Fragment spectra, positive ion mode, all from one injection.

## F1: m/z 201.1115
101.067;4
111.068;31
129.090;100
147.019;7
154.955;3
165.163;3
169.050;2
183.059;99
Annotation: Ion formula probably C10H17O4+. A better scan would help confirm this. Much of the strong signal is not assigned to this ion. Retention time: 6.6 min.

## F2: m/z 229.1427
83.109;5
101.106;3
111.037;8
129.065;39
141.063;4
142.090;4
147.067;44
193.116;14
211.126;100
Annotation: Ion formula probably C12H21O4+. A better scan would help confirm this. Much of the strong signal is not assigned to this ion. Retention time: 6.6 min.

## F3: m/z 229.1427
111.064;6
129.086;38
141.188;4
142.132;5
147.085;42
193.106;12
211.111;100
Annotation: Ion formula probably C12H21O4+. A better scan would help confirm this. Much of the strong signal is not assigned to this ion. Retention time: 6.6 min.

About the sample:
Organism or sample type: Homo sapiens
Mass spectrometer: LTQ Orbitrap Velos (Thermo Scientific)
Material: maternal plasma
Study: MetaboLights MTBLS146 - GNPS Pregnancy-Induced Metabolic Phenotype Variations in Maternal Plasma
Tags: Homo sapiens
